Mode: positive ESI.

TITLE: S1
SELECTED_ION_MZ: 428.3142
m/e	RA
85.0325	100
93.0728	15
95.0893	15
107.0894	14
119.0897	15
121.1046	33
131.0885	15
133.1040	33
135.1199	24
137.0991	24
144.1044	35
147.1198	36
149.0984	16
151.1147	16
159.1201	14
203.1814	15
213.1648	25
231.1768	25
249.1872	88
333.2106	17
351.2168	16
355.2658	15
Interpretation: Unassigned. RT = 309 s

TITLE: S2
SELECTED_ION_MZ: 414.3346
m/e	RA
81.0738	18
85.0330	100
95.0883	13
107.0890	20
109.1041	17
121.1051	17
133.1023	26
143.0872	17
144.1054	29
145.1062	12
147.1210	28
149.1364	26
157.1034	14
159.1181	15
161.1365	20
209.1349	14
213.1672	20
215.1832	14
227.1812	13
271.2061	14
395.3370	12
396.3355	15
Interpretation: Fragments with one fitting formula: 159.1181 C12H15+, 143.0872 C11H11+, 133.1023 C10H13+. RT = 315 s

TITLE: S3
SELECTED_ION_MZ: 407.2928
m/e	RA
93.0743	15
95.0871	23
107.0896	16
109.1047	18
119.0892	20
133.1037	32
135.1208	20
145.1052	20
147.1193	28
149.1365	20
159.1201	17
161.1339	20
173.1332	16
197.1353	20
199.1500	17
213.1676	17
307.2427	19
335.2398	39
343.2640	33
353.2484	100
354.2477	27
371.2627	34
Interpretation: Fragments with one fitting formula: 161.1339 C12H17+, 95.0871 C7H11+. RT = 329 s

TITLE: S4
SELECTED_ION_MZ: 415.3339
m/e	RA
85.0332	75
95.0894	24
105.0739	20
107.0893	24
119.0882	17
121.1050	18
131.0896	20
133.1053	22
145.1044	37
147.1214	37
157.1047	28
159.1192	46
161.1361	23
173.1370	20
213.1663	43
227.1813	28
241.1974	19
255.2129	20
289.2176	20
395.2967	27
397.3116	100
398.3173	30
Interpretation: No confident match or formula. RT = 329 s

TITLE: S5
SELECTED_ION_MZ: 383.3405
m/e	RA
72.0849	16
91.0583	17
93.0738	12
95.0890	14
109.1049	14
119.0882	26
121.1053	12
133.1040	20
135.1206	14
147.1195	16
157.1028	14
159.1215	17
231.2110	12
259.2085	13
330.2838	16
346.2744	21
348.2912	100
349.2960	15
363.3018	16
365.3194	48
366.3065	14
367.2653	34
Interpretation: Fragments with one fitting formula: 157.1028 C12H13+. RT = 329 s

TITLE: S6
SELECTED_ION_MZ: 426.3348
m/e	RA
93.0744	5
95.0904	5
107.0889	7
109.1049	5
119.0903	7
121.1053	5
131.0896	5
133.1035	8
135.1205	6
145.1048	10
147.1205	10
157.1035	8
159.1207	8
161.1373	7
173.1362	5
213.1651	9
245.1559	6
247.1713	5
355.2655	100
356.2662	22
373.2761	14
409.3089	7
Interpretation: Candidate ion formulas, none certain: C23H44N3O4+, score 0.73; C28H44NO2+, score 0.13. If right, neutral C23H43N3O4, [M+H]+. If C23H44N3O4+: fragments: 409.3089 C23H41N2O4+, 213.1651 C16H21+, 157.1035 C12H13+, 133.1035 C10H13+. RT = 331 s

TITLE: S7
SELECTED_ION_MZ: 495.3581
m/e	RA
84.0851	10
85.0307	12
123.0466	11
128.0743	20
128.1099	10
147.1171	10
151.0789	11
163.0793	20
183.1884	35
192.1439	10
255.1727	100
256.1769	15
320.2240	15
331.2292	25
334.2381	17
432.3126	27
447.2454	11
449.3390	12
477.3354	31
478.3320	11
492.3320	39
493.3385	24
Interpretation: Precursor loses NH3 to 478.3320. RT = 331 s

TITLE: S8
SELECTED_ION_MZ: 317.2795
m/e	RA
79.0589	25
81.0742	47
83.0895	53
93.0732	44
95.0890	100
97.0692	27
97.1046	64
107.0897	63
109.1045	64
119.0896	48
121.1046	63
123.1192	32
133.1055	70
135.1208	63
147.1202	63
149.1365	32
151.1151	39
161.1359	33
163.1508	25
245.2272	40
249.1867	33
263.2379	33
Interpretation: No annotation. RT = 339 s

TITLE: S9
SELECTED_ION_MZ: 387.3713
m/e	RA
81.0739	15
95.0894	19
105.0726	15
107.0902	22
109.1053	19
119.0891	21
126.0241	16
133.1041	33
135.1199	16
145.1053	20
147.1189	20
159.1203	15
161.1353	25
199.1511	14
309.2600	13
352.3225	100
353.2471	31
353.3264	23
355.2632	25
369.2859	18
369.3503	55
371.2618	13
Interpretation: Unknown. RT = 341 s

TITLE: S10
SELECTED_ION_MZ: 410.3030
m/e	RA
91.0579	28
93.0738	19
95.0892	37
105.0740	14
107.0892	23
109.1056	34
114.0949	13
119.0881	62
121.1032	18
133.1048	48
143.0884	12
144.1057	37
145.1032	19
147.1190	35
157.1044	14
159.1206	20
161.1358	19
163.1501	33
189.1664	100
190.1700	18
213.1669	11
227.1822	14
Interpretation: Fragments with one fitting formula: 163.1501 C12H19+, 121.1032 C9H13+. RT = 343 s

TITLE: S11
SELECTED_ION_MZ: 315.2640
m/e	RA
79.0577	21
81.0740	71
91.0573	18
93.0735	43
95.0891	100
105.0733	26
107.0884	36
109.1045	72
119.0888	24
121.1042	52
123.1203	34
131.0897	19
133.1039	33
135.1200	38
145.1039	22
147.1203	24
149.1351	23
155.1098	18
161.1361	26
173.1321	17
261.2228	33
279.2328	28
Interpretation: Not annotated. RT = 347 s

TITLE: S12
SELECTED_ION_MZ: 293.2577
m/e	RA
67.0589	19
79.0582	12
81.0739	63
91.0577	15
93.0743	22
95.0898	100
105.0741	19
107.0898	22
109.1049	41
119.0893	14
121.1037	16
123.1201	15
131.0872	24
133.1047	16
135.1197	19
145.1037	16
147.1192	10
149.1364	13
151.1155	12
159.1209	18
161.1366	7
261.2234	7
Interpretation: Not annotated. RT = 353 s

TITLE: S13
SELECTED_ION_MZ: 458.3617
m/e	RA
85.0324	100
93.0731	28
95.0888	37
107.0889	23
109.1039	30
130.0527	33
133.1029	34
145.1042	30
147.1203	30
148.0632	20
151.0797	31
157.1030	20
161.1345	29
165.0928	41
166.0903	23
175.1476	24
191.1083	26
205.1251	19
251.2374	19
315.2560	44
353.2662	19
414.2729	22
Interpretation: Fragments with one fitting formula: 161.1345 C12H17+, 157.1030 C12H13+, 133.1029 C10H13+. RT = 353 s

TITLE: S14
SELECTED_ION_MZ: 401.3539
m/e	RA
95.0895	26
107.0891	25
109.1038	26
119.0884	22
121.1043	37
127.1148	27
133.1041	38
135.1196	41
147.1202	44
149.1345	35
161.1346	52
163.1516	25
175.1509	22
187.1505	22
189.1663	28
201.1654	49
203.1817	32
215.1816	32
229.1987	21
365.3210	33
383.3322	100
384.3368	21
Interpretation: Fragments with one fitting formula: 149.1345 C11H17+. RT = 353 s

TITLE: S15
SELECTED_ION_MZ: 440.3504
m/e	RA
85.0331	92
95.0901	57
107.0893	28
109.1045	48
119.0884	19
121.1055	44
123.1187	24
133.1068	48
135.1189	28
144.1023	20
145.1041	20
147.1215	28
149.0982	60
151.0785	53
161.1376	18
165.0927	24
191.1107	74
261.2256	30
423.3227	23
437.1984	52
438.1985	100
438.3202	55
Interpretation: Precursor loses NH3 to 423.3227. Fragments with one fitting formula: 135.1189 C10H15+, 123.1187 C9H15+. RT = 356 s

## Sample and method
Organism: Mus musculus
Acquired on: impact
Run details: health: Chagas disease (infected); infection phase: post; latitude and longitude as deposited: 32.84 N, 117.26 W; extract: 50% methanol; material: feces; time: day 7 post-infection; method: LC-MS C18 positive ESI, maXis Impact; treatment: Trypanosoma cruzi infection (CL+Luc)
Accession: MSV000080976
